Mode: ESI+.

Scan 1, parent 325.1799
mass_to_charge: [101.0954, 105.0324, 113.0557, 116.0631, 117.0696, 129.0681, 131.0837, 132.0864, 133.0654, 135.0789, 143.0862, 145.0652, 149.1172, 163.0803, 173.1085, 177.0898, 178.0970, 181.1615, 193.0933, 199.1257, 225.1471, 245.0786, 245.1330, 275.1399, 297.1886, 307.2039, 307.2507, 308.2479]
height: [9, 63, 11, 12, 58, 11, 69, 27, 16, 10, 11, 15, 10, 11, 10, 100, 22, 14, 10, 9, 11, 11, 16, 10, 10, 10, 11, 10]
ion: ["C6H13O+", "C7H5O+", null, null, "C9H9+", null, null, null, "C9H9O+ (C12H16O2 lost)", null, "C11H11+ (C10H14O3 lost)", "C10H9O+ (C11H16O2 lost)", "C7H17O3+ (C14H8 lost)", null, null, "C11H13O2+ (C10H12O lost)", null, null, null, null, "C13H21O3+ (C8H4 lost)", null, "C19H17+ (C2H8O3 lost)", null, null, null, null, null]
Result: Best ion formula, uncertain: C21H25O3+. Confidence 0.80. RT 4.8 min.

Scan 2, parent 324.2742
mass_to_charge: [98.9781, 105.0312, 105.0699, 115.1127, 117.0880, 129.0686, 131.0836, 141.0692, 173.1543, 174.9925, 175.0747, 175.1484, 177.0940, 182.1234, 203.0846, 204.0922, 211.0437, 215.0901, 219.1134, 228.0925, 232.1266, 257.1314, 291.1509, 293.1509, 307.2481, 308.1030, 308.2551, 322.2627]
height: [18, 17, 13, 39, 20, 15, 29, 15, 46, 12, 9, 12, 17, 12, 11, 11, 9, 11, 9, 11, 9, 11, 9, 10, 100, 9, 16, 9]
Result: Best ion formula, uncertain: C16H38NO5+. RT 4.8 min.

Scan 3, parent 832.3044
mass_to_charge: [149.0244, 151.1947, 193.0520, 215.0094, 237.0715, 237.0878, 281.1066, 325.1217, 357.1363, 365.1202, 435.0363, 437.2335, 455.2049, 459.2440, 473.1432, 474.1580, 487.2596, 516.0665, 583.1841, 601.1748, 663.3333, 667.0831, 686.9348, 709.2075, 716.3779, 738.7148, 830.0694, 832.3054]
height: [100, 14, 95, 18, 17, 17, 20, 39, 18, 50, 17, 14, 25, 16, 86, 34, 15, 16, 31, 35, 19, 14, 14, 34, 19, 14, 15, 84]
ion: [null, null, "C13H7NO+•", null, null, null, null, "C23H17O2+", "C13H25O11+", "C18H21O8+", null, null, "C26H31O7+", "C19H39O12+", "C24H25O10+", "C20H28NO12+", null, null, "C23H35O17+", "C26H33O16+", null, null, null, null, null, null, null, "C40H50NO18+ precursor"]
Result: Best ion formula, uncertain: C40H50NO18+. Another ion of the same compound would help confirm this. Confidence 0.61. RT 4.7 min.

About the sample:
Instrument: maXis
Study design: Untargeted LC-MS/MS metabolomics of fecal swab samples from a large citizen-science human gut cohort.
Sample metadata: run type: blank
Study: AmericanGut3K dataset
